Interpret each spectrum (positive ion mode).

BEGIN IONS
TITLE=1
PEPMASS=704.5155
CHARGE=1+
85.1017 23 C6H13+
87.0446 11 C4H7O2+
89.0602 100 C4H9O2+
90.0635 5
117.0912 10 C6H13O2+
133.0860 52 C6H13O3+
141.1637 4
177.1120 18 C8H17O4+
229.2161 7 C14H29O2+
273.2421 4 C16H33O3+
END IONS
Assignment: [M+NH4]+ of C34H70O13; a weak lead is CCCCCCCCCCOCCOCCOCCOCCOCCOCCOCCOCCOCCOCCOCCOCCO or something close to it. Class: Organooxygen compounds. It comes off at 5.2 min.
Possible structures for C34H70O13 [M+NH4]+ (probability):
54% CCCCCCCCCCOCCOCCOCCOCCOCCOCCOCCOCCOCCOCCOCCOCCO
46% something else

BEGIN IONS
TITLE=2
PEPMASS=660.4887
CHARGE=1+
85.1017 23 C6H13+
87.0446 10 C4H7O2+
89.0602 100 C4H9O2+
90.0634 5
117.0912 9 C6H13O2+
133.0860 53 C6H13O3+
141.1636 4
177.1120 17 C8H17O4+
229.2160 8 C14H29O2+
273.2420 5 C16H33O3+
END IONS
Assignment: [M+NH4]+ of C32H66O12; a weak lead is CCCCCCCCCCOCCOCCOCCOCCOCCOCCOCCOCCOCCOCCOCCO or something close to it. Class: Organooxygen compounds. It comes off at 5.2 min.
Possible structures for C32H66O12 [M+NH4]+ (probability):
59% CCCCCCCCCCOCCOCCOCCOCCOCCOCCOCCOCCOCCOCCOCCO
41% something else

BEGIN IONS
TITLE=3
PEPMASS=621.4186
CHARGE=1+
89.0601 1 C4H9O2+
95.0859 1 C7H11+
111.0441 1 C6H7O2+
129.0549 1 C6H9O3+
201.1119 1 C10H17O4+
202.1150 1
551.2444 1
621.4177 100 precursor
END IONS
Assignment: [M+Na]+ of C30H62O11; a weak lead is CCCCCCCCCCOCCOCCOCCOCCOCCOCCOCCOCCOCCOCCO or something close to it. Class: Organooxygen compounds. This ion alone may not settle the call. It comes off at 5.2 min.

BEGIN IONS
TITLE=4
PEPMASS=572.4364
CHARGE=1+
85.1017 24 C6H13+
87.0445 6 C4H7O2+
89.0602 100 C4H9O2+
90.0634 5
117.0912 7 C6H13O2+
133.0859 51 C6H13O3+
177.1120 16 C8H17O4+
229.2160 7 C14H29O2+
273.2422 5 C16H33O3+
555.4099 6 C28H59O10+
END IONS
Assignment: [M+NH4]+ of C28H58O10; a weak lead is CCCCCCCCCCOCCOCCOCCOCCOCCOCCOCCOCCOCCO or something close to it. Class: Organooxygen compounds. It comes off at 5.2 min.
Possible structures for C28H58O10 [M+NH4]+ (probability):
52% CCCCCCCCCCOCCOCCOCCOCCOCCOCCOCCOCCOCCO
4% CC(C)CCCCCCCOCCOCCOCCOCCOCCOCCOCCOCCOCCO
44% something else

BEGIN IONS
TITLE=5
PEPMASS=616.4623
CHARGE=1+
85.1017 22 C6H13+
89.0602 100 C4H9O2+
101.0601 15 C5H9O2+
111.0443 43 C6H7O2+
129.0547 49 C6H9O3+
133.0859 52 C6H13O3+
177.1120 17 C8H17O4+
183.1014 29 C10H15O3+
201.1120 82 C10H17O4+
401.2166 21
END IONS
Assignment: [M+NH4]+ of C30H62O11; a weak lead is CCCCCCCCCCOCCOCCOCCOCCOCCOCCOCCOCCOCCOCCO or something close to it. Class: Organooxygen compounds. This scan alone may not settle the call. It comes off at 5.2 min.
Possible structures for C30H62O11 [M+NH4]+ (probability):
56% CCCCCCCCCCOCCOCCOCCOCCOCCOCCOCCOCCOCCOCCO
44% something else

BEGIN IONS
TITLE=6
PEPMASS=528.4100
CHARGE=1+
85.1017 23 C6H13+
89.0602 100 C4H9O2+
90.0635 5
117.0912 6 C6H13O2+
133.0859 54 C6H13O3+
177.1120 18 C8H17O4+
229.2160 9 C14H29O2+
273.2421 5 C16H33O3+
371.2271 5 C16H35O9+
511.3837 10 C26H55O9+
END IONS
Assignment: [M+NH4]+ of C26H54O9; a weak lead is CCCCCCCCCCOCCOCCOCCOCCOCCOCCOCCOCCO or something close to it. Class: Organooxygen compounds. It comes off at 5.2 min.
Possible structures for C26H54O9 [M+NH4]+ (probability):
69% CCCCCCCCCCOCCOCCOCCOCCOCCOCCOCCOCCO
31% something else

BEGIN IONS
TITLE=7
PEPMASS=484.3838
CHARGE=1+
85.1017 25 C6H13+
89.0602 100 C4H9O2+
117.0912 5 C6H13O2+
133.0859 55 C6H13O3+
177.1119 16 C8H17O4+
229.2159 8 C14H29O2+
273.2419 5
327.2007 9 C14H31O8+
467.3575 14 C24H51O8+
468.3612 5
END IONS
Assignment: [M+NH4]+ of C24H50O8; a weak lead is CCCCCCCCCCOCCOCCOCCOCCOCCOCCOCCO or something close to it. Class: Organooxygen compounds. It comes off at 5.2 min.
Possible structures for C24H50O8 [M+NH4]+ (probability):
66% CCCCCCCCCCOCCOCCOCCOCCOCCOCCOCCO
34% something else

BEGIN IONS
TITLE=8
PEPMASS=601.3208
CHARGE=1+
101.0600 27 C5H9O2+
111.0443 71 C6H7O2+
129.0546 73 C6H9O3+
147.0650 21 C6H11O4+
183.1014 37 C10H15O3+
201.1119 100 C10H17O4+
202.1152 12
255.1586 13 C14H23O4+
329.1589 9 C16H25O7+
401.2165 12 C20H33O8+
END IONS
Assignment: Likely (AA-BD)3 cyclic, O=C1CCCCC(=O)OCCCCOC(=O)CCCCC(=O)OCCCCOC(=O)CCCCC(=O)OCCCCO1 (C30H48O12, [M+H]+). Class: Carboxylic acids and derivatives. It comes off at 5.2 min.
Possible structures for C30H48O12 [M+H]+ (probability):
81% (AA-BD)3 cyclic, O=C1CCCCC(=O)OCCCCOC(=O)CCCCC(=O)OCCCCOC(=O)CCCCC(=O)OCCCCO1
19% something else

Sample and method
Organism: Homo sapiens
Mass spectrometer: Q Exactive
Preparation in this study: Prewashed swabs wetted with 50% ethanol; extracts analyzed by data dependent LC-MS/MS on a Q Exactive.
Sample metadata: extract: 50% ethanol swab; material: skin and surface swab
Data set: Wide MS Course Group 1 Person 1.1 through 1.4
